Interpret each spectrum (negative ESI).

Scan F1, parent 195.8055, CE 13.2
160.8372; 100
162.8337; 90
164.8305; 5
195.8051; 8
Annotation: Reads as inorganic or metal-containing ion. It comes off at 0.1 min.

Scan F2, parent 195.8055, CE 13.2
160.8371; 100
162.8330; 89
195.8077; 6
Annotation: Reads as inorganic or metal-containing ion. It comes off at 0.1 min.

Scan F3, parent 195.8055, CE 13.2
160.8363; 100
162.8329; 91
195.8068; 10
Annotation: Reads as inorganic or metal-containing ion. It comes off at 0.5 min.

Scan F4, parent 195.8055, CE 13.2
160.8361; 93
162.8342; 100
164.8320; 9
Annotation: Reads as inorganic or metal-containing ion. It comes off at 0.9 min.

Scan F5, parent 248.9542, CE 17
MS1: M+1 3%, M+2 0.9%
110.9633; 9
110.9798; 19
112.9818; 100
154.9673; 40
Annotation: Reads as inorganic or metal-containing ion. It comes off at 1.1 min.

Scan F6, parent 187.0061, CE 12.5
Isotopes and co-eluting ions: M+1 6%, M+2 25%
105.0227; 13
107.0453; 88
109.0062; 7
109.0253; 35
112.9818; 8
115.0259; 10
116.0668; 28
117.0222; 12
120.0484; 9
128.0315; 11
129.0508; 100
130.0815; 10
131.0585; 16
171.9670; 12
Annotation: Composition C7H7O4S-; not identified further. A better scan would help confirm this. Some main peaks are unassigned, so the spectrum may be mixed. It comes off at 1.2 min.

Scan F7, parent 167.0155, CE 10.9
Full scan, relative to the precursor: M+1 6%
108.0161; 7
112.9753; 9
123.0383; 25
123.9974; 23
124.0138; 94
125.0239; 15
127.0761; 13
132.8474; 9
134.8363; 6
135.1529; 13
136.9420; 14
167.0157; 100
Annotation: No annotation. It comes off at 1.4 min.

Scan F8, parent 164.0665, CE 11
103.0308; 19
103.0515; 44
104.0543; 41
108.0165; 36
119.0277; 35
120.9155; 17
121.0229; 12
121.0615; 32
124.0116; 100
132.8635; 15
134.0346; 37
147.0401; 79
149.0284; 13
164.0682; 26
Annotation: Neutral losses: NH3 to 147.0401, HNCO to 121.0615. It comes off at 1.4 min.

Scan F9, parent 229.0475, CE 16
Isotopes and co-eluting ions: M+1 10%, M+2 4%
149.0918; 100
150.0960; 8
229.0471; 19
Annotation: Neutral losses: SO3 to 149.0918. It comes off at 1.5 min.

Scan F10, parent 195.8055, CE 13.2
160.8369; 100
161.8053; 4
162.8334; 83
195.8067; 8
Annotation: Reads as inorganic or metal-containing ion. It comes off at 1.7 min.

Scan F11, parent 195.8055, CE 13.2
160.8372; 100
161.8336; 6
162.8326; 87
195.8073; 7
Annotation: Reads as inorganic or metal-containing ion. It comes off at 1.8 min.

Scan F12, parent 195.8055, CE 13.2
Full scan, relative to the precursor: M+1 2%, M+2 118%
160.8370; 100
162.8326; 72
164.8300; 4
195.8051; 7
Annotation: Reads as inorganic or metal-containing ion. It comes off at 2.2 min.

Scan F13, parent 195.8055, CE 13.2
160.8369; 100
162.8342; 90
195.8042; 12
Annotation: Reads as inorganic or metal-containing ion. It comes off at 2.3 min.

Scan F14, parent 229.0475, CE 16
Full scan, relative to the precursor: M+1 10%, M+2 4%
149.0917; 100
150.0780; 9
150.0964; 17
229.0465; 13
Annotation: Neutral losses: SO3 to 149.0917. It comes off at 2.7 min.

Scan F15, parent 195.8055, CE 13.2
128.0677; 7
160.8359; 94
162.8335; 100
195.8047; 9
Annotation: Reads as inorganic or metal-containing ion. It comes off at 2.7 min.

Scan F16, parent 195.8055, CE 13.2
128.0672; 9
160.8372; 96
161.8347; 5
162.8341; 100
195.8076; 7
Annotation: Reads as inorganic or metal-containing ion. It comes off at 2.9 min.

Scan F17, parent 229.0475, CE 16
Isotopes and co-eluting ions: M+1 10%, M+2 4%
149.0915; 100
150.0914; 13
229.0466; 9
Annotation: Neutral losses: SO3 to 149.0915. It comes off at 3.1 min.

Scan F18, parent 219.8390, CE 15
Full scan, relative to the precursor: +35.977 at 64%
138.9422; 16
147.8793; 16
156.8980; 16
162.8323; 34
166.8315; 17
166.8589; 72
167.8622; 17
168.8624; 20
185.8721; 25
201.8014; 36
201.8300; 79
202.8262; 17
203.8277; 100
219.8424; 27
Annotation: Reads as inorganic or metal-containing ion. A better scan would help confirm this. It comes off at 3.1 min.

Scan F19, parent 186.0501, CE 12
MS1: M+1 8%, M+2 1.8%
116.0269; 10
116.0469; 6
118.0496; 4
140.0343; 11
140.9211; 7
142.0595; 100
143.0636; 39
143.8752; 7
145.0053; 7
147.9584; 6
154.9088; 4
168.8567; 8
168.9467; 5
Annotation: Neutral losses: CO2 to 142.0595. It comes off at 3.2 min.

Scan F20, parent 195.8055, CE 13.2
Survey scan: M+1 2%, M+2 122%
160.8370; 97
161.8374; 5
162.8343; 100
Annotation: Reads as inorganic or metal-containing ion. It comes off at 3.3 min.

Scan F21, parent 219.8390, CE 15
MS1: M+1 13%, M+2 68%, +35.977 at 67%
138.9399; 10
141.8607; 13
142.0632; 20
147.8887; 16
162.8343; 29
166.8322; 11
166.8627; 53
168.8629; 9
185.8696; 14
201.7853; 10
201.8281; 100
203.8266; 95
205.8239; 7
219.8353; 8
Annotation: Reads as inorganic or metal-containing ion. It comes off at 3.3 min.

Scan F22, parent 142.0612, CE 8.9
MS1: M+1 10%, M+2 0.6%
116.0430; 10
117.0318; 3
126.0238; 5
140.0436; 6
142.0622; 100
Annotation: Tentative composition C5H8N3O2-. It comes off at 3.5 min.

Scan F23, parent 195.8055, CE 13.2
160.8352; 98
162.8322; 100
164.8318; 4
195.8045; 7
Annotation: Reads as inorganic or metal-containing ion. It comes off at 3.5 min.

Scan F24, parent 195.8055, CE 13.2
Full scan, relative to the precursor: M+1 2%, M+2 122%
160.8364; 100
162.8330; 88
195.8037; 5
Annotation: Reads as inorganic or metal-containing ion. It comes off at 3.7 min.

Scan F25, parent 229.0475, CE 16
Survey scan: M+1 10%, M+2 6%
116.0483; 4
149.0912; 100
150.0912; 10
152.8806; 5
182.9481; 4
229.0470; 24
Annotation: Neutral losses: SO3 to 149.0912. It comes off at 3.7 min.

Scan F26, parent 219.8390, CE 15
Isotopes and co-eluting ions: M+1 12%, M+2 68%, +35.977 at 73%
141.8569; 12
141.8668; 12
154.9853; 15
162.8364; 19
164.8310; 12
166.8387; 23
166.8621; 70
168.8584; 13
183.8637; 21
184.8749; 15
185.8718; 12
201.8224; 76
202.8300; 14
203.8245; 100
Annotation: Reads as inorganic or metal-containing ion. A better scan would help confirm this. It comes off at 3.9 min.

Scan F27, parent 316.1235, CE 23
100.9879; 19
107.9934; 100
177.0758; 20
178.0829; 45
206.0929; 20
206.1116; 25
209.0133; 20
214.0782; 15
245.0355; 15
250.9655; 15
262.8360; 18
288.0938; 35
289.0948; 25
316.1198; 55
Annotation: Not annotated. It comes off at 4.0 min.

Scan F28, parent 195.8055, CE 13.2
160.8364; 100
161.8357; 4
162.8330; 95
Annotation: Reads as inorganic or metal-containing ion. It comes off at 4.1 min.

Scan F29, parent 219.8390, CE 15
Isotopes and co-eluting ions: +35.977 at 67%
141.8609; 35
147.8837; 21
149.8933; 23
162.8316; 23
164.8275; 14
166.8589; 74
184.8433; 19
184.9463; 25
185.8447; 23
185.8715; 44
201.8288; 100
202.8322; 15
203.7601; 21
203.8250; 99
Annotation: Reads as inorganic or metal-containing ion. A better scan would help confirm this. It comes off at 4.1 min.

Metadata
Organism or sample type: Homo sapiens
Mass spectrometer: Agilent 6550 QTOF
Preparation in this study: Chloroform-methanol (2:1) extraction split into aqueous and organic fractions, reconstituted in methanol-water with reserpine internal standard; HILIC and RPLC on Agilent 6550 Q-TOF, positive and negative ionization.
Study design: Case-control metabolomics of follicular fluid from women undergoing IVF, comparing women with unexplained infertility to controls whose male partners had abnormal semen parameters. Samples were analysed by HILIC and reversed-phase LC-MS/MS in positive and negative modes.
Material: follicular fluid
Method: RPLC negative mode
Run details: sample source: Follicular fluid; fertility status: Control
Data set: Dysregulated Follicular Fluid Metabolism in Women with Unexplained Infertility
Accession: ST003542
